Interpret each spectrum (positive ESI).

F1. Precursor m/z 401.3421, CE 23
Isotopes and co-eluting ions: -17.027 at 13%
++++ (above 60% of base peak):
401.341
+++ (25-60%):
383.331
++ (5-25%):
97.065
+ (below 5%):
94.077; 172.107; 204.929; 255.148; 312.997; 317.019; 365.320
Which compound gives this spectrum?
Tentatively Colestolone, CC(C)CCCC(C)C1CC(=O)C2=C3CCC4CC(O)CCC4(C)C3CCC21C (C27H44O2, [M+H]+). Likely class: Steroids and steroid derivatives. tR 339 s.
Annotated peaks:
  401.341 = C27H45O2+ (precursor)
  383.331 = C27H43O+
  365.320 = C27H41+
  97.065 = C6H9O+
Candidates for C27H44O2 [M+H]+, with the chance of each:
  Colestolone, CC(C)CCCC(C)C1CC(=O)C2=C3CCC4CC(O)CCC4(C)C3CCC21C (52%)
  CC(C)CCCC(C)C1CCC2C3=C(CCC21C)C1(C)CCC(O)CC1CC3=O (3%)
  none of these (45%)

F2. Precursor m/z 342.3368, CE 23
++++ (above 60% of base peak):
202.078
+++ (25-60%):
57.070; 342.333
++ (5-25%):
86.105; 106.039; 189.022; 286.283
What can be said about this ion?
Best ion formula, uncertain: C21H44NO2+. This scan alone may not settle the call. The spectrum may be mixed. tR 336 s.

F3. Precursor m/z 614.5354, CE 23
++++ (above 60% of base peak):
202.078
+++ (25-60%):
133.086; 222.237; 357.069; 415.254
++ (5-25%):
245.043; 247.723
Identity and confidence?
Composition C36H72NO6+; not identified further. This scan alone may not settle the call. tR 334 s.

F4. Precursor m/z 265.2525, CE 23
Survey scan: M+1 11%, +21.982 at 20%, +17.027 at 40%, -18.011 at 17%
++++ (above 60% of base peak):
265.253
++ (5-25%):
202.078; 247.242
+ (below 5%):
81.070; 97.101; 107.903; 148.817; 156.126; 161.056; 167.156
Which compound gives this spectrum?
Best ion formula, uncertain: C18H33O+. tR 334 s.

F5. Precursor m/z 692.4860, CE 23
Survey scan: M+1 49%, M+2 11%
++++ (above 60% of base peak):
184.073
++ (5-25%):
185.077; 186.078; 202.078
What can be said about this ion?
Best ion formula, uncertain: C36H71NO9P+. This scan alone may not settle the call. tR 336 s.
Annotated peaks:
  184.073 = C5H15NO4P+

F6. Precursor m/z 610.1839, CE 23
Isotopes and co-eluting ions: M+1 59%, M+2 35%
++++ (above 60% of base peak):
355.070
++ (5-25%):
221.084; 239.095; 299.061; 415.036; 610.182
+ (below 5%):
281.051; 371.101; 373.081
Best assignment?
Reads as siloxane background ion. tR 342 s.

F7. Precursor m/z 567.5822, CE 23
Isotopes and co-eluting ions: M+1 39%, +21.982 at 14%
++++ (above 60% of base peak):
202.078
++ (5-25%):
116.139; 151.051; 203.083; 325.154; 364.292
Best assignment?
Best ion formula, uncertain: C36H75N2O2+. This scan alone may not settle the call. tR 336 s.

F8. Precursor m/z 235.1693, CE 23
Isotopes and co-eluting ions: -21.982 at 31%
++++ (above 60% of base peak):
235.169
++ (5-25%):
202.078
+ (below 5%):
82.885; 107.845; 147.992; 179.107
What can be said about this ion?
Best ion formula, uncertain: C15H23O2+. tR 337 s.

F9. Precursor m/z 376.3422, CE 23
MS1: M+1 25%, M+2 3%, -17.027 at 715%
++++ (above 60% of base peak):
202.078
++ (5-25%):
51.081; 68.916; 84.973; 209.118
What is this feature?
Best ion formula, uncertain: C21H46NO4+. tR 340 s.

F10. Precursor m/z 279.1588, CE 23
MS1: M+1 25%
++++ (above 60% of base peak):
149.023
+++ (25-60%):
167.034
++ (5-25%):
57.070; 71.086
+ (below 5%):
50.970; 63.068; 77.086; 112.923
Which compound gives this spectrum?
[M+H]+ of C16H22O4; a weak lead is MEHP, CCCCC(CC)COC(=O)c1ccccc1C(=O)O or something close to it. Likely class: Benzene and substituted derivatives. tR 341 s.
Annotated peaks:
  167.034 = C8H7O4+
  149.023 = C8H5O3+
  71.086 = C5H11+
  57.070 = C4H9+
Candidates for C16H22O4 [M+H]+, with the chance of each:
  MEHP, CCCCC(CC)COC(=O)c1ccccc1C(=O)O (33%)
  Octyl hydrogen phthalate, CCCCCCCCOC(=O)c1ccccc1C(=O)O (4%)
  none of these (63%)

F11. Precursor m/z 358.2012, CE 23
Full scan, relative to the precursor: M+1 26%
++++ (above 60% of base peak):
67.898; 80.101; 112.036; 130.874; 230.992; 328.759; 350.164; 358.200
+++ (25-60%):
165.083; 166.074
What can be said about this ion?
Composition C21H28NO4+; not identified further. This scan alone may not settle the call. tR 341 s.

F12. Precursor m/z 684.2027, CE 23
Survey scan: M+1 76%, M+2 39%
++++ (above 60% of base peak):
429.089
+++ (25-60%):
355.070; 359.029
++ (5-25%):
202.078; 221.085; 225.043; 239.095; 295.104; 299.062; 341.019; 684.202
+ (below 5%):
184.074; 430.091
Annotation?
Reads as siloxane background ion. tR 340 s.

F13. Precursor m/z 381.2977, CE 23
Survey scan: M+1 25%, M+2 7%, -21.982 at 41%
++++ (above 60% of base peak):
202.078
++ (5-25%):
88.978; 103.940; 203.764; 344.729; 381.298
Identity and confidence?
Best ion formula, uncertain: C21H42NaO4+. This ion alone may not settle the call. tR 334 s.

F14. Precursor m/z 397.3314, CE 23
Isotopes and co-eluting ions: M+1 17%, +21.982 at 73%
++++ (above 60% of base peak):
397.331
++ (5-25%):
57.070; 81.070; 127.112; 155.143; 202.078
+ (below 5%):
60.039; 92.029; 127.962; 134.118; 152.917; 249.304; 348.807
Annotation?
Best ion formula, uncertain: C24H45O4+. tR 335 s.

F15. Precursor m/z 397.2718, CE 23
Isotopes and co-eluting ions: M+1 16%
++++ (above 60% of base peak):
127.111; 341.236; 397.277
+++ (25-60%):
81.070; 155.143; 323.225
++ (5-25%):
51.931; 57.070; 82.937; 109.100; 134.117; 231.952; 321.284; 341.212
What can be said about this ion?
Best ion formula, uncertain: C21H42KO4+. This ion alone may not settle the call. tR 341 s.

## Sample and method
Sample origin: Homo sapiens
MS platform: Thermo Orbitrap Exploris 240
Run details: material: cultured fibroblast cells; strain: HFF-hTERT fibroblasts; time: 24 hours post infection; treatment: HCMV infection (TB40/E-GFP); chromatography: Reversed phase; Phenomenex Kinetex C18 (100 x 2.1mm,2.6um)
Study: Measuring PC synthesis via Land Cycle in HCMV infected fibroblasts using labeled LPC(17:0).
